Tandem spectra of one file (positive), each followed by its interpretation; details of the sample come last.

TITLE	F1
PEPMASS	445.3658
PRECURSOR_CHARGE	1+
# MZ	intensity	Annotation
165.0911	1.00	C10H13O2+
149.0966	0.14	C10H13O+
95.0856	0.06	C7H11+
236.1615	0.04
129.0107	0.03
Annotation: Best ion formula, uncertain: C29H49O3+. Observed at 7.7 min.

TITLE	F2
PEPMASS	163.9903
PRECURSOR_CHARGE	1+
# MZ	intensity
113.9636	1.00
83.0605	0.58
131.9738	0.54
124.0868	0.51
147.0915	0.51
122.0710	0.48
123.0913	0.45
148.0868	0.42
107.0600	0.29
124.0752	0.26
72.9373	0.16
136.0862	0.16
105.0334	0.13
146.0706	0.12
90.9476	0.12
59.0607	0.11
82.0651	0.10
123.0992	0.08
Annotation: Unknown. Observed at 9.0 min.

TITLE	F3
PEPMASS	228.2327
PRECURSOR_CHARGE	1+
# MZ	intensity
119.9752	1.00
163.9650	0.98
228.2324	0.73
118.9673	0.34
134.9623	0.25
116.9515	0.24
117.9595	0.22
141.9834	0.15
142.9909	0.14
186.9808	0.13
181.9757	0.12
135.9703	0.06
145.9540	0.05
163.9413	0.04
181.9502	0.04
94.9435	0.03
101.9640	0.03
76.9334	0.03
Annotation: Reads as inorganic or metal-containing ion. Observed at 7.5 min.

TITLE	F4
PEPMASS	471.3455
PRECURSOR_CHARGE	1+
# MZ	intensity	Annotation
179.1045	1.00	C9H16NaO2+
453.3338	0.53	C28H46NaO3+ loss of H2O
471.3454	0.53	precursor
354.2888	0.42	C23H39NaO+•
454.3391	0.20
397.3061	0.20	C25H42NaO2+ loss of C3H6O2
384.3011	0.09
353.2787	0.08
311.2340	0.07	C20H32NaO+
197.0814	0.07	C10H13O4+
180.1073	0.05
68.0025	0.05
235.8068	0.05
Annotation: Best ion formula, uncertain: C28H48NaO4+. Another ion of the same compound would help confirm this. Observed at 7.6 min.

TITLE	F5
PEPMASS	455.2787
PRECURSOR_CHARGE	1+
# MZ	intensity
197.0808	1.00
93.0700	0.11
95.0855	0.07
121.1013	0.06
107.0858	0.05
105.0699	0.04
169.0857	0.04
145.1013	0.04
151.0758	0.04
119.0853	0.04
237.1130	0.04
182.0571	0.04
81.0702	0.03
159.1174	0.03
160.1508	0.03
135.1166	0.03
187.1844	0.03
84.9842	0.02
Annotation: Tentative formulas, best first: C28H39O5+ 0.78. Under C28H39O5+: assigned ions: 197.0808 C10H13O4+, 169.0857 C9H13O3+, 151.0758 C9H11O2+, 145.1013 C11H13+, 121.1013 C9H13+, 107.0858 C8H11+, 105.0699 C8H9+, 95.0855 C7H11+, 93.0700 C7H9+. Observed at 7.6 min.

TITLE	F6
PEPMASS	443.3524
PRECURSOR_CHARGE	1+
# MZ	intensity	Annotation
165.0909	1.00	C10H13O2+
95.0857	0.10	C7H11+
205.1226	0.10	C13H17O2+
90.9763	0.09
163.1118	0.08	C11H15O+
113.1012	0.07
60.0124	0.06
Annotation: C29H47O3+; most likely C29H46O3 as [M+H]+. No structure assigned. Class: Prenol lipids. Observed at 8.2 min.
Possible structures (probability): 13'-carboxy-alpha-tocopherol, Cc1c(C)c2c(c(C)c1O)CCC(C)(CCCC(C)CCCC(C)CCCC(C)C(=O)O)O2 as [M+H-H2O]+, p=0.09; CC(C)=CCCC(C)=CCCC(C)=CCCC(C)(O)CCc1c(C)c(C)c(O)c(O)c1C as [M+H]+, p=0.06; CC(C)=CCCC(C)=CCCC(C)=CCCC(C)(O)CCc1c(C)c(O)c(C)c(C)c1O as [M+H]+, p=0.06; CC(C)=CCCC(C)=CCCC(C)=CCCC(C)(O)CCc1c(C)c(C)c(C)c(O)c1O as [M+H]+, p=0.05; not listed, p=0.74

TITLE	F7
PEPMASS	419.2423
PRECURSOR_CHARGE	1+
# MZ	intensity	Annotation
197.0807	1.00	C10H13O4+
95.0854	0.15	C7H11+
319.1943	0.14
109.1012	0.13	C8H13+
337.2054	0.13
231.1022	0.11	C14H15O3+
81.0700	0.10	C6H9+
107.0855	0.10	C8H11+
123.1162	0.09	C9H15+
383.3314	0.06
151.0756	0.06	C9H11O2+
195.1022	0.04	C11H15O3+
121.1007	0.04	C9H13+
161.1331	0.04
237.1118	0.04
263.1272	0.03
67.0545	0.03
57.0706	0.03
Annotation: C24H35O6+; most likely C24H34O6 as [M+H]+. No structure assigned. Class: Prenol lipids. Observed at 6.6 min.
Possible structures for C24H34O6 [M+H]+ (probability): COC1=C(OC)C(=O)C(CC=C(C)CCC=C(C)CCCC(C)C(=O)O)=C(C)C1=O (in silico), p=0.11; not listed, p=0.89

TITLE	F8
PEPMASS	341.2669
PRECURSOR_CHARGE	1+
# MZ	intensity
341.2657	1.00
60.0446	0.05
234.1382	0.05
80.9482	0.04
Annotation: Best ion formula, uncertain: C18H38NaO4+. Another ion of the same compound would help confirm this. Observed at 7.0 min.

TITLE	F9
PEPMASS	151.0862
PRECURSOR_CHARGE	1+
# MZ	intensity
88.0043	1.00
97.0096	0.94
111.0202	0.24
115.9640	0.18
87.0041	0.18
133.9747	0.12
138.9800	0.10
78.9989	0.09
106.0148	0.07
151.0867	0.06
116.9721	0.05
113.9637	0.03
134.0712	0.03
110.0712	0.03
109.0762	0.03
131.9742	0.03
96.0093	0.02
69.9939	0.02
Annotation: Best ion formula, uncertain: C8H11N2O+. Much of the strong signal is not assigned to this ion. Observed at 8.2 min.

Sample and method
Organism or sample type: Rattus norvegicus
Instrument: maXis
Method: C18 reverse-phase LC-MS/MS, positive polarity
Material: feces
Title: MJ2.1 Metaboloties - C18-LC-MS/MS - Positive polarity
Tags: MJ2.1 metabolites
Repository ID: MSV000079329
